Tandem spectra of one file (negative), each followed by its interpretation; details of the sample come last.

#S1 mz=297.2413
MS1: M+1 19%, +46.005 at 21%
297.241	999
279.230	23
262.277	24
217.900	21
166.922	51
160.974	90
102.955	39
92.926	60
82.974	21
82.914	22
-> Tentative composition C18H33O3-. Observed at 7.0 min. CE 25.

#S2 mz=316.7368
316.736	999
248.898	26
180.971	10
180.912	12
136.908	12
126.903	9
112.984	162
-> Likely inorganic or metal-containing ion. Observed at 7.0 min. CE 25.

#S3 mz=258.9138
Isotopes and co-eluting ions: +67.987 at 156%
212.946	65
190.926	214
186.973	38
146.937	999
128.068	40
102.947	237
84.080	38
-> Likely inorganic or metal-containing ion. Observed at 7.0 min. CE 25.

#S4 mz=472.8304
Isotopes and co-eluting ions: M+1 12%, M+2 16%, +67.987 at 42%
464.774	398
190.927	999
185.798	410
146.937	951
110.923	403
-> Likely inorganic or metal-containing ion. Observed at 7.0 min. CE 25.

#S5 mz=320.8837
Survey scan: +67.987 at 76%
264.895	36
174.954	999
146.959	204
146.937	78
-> Likely inorganic or metal-containing ion. Observed at 7.0 min. CE 25.

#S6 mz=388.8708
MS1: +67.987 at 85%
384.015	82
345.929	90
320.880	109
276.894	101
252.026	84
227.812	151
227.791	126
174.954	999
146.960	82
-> Likely inorganic or metal-containing ion. Observed at 7.0 min. CE 25.

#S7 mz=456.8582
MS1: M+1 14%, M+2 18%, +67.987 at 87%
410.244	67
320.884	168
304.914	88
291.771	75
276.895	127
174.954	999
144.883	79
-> Likely inorganic or metal-containing ion. Observed at 7.0 min. CE 25.

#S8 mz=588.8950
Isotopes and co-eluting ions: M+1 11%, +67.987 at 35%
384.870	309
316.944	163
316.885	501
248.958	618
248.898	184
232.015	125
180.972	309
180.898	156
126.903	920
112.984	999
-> Likely inorganic or metal-containing ion. Observed at 7.1 min. CE 25.

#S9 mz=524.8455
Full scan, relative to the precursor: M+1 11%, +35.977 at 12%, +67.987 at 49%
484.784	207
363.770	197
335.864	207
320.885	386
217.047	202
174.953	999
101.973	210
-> Likely inorganic or metal-containing ion. Observed at 7.1 min. CE 25.

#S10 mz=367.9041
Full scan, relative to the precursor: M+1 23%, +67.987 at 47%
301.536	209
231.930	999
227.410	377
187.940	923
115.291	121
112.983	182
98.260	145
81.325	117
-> Likely inorganic or metal-containing ion. Observed at 7.2 min. CE 25.

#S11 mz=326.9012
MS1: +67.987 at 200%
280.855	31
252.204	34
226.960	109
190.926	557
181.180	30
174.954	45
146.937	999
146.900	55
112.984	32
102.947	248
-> Likely inorganic or metal-containing ion. Observed at 7.2 min. CE 25.

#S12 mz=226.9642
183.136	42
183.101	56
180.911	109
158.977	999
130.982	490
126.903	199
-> Likely inorganic or metal-containing ion. The spectrum may be mixed. Observed at 7.3 min. CE 25.

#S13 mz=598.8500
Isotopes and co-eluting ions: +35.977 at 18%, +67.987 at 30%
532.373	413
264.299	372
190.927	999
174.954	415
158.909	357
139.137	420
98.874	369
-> Likely inorganic or metal-containing ion. This scan alone may not settle the call. Observed at 7.5 min. CE 25.

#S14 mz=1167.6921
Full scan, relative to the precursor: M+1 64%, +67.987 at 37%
1167.689	544	C57H103N2O22- (precursor)
910.588	154	C42H88NO19-
794.764	136
306.080	999	C11H16NO9-
158.044	135	C6H8NO4-
122.973	139
87.007	323
-> [M-H]- of C57H104N2O22; a weak lead is CCCCCCCCCCCCCC=CC(O)C(COC1OC(CO)C(OC2OC(CO)C(O)C(OC3(C(=O)O)CC(O)C(NC(=O)CO)C(C(O)C(O)CO)O3)C2O)C(O)C1O)NC(=O)CCCCCCCCCCCCCCC or something close to it. Observed at 7.5 min. CE 25.
Candidates for C57H104N2O22 [M-H]-, with the chance of each: CCCCCCCCCCCCCC=CC(O)C(COC1OC(CO)C(OC2OC(CO)C(O)C(OC3(C(=O)O)CC(O)C(NC(=O)CO)C(C(O)C(O)CO)O3)C2O)C(O)C1O)NC(=O)CCCCCCCCCCCCCCC, p=43%; other, p=57%

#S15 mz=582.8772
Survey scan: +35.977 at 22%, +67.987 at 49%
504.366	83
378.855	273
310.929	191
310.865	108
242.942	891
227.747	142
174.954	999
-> Likely inorganic or metal-containing ion. Observed at 7.5 min. CE 25.

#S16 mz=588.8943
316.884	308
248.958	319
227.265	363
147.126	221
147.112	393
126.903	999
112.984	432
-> Likely inorganic or metal-containing ion. The spectrum may be mixed. Observed at 7.6 min. CE 25.

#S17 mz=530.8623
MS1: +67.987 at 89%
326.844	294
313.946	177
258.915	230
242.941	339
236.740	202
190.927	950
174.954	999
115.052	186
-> Likely inorganic or metal-containing ion. Observed at 7.6 min. CE 25.

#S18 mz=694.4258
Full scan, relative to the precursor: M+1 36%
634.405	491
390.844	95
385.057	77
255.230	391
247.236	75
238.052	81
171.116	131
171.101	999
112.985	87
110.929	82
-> Losses from the precursor: C2H4O2 to 634.405. Observed at 7.6 min. CE 25.

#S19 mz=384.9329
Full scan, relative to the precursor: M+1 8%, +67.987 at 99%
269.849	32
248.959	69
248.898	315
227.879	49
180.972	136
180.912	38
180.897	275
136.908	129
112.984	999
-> Likely inorganic or metal-containing ion. Observed at 7.6 min. CE 25.

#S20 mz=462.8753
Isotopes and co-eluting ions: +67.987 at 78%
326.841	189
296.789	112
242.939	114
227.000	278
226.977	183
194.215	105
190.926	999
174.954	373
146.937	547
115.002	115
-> Likely inorganic or metal-containing ion. Observed at 7.6 min. CE 25.

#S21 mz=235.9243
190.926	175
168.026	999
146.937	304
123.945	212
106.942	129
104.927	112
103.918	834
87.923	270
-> Likely inorganic or metal-containing ion. Observed at 7.7 min. CE 25.

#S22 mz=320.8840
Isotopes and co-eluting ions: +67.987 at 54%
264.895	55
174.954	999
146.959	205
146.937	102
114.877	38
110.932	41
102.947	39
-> Likely inorganic or metal-containing ion. Observed at 7.7 min. CE 25.

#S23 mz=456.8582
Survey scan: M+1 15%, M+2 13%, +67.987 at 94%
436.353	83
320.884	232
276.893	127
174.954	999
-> Likely inorganic or metal-containing ion. Observed at 7.7 min. CE 25.

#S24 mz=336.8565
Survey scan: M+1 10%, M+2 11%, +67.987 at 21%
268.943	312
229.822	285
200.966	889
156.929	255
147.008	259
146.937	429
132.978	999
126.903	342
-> Likely inorganic or metal-containing ion. Observed at 7.7 min. CE 25.

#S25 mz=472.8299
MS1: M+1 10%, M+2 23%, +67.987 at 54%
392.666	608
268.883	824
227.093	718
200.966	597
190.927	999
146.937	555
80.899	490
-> Likely inorganic or metal-containing ion. Observed at 7.7 min. CE 25.

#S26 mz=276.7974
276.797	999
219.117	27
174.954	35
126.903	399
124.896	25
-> Likely inorganic or metal-containing ion. Observed at 7.7 min. CE 25.

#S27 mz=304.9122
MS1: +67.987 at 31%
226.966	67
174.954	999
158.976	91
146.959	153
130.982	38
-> Likely inorganic or metal-containing ion. This scan alone may not settle the call. Observed at 7.8 min. CE 25.

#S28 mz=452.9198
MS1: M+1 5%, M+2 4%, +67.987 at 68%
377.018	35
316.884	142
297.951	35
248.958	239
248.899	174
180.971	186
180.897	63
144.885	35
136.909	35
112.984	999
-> Likely inorganic or metal-containing ion. Observed at 7.8 min. CE 25.

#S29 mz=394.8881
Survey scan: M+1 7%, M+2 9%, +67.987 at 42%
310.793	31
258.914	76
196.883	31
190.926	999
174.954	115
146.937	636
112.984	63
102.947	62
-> Likely inorganic or metal-containing ion. Observed at 7.8 min. CE 25.

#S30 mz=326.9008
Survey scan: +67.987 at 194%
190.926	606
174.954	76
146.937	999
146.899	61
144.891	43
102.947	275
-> Likely inorganic or metal-containing ion. Observed at 7.8 min. CE 25.

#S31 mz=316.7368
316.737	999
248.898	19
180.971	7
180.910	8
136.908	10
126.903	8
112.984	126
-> Likely inorganic or metal-containing ion. Observed at 7.8 min. CE 25.

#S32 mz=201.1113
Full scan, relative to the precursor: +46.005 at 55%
201.111	999	C10H17O4- (precursor)
183.101	142	C10H15O3- loss of H2O
183.065	54
158.892	46
157.085	105	C8H13O3- loss of C2H4O
139.111	329	C9H15O- loss of CH2O3
139.074	33
112.938	60
97.028	34	C5H5O2-
89.023	53
-> Tentative composition C10H17O4-. Observed at 7.9 min. CE 25.

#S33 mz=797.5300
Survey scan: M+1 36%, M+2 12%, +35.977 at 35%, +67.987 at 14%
797.530	381	C44H78O10P- (precursor)
551.255	42
545.809	32
305.247	890	C20H33O2-
281.247	999	C18H33O2-
279.231	36
110.868	33
-> C44H78O10P-; most likely C44H79O10P as [M-H]-. No structure assigned. Class: Glycerophospholipids. Observed at 8.0 min. CE 25.

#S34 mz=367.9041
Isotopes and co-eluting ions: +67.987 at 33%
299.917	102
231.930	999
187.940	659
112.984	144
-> Likely inorganic or metal-containing ion. Observed at 8.1 min. CE 25.

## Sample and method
Sample origin: Mus musculus
Instrument: Thermo Q Exactive Plus Orbitrap
Study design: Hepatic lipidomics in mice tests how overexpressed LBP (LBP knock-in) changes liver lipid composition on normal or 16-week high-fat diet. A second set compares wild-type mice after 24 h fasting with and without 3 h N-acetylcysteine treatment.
Time: 16 weeks
Method: negative mode, reversed phase C18
Material: liver
Genotype: LBP overexpression knock-in (LBP KI/KI)
Treatment: high-fat diet
Project: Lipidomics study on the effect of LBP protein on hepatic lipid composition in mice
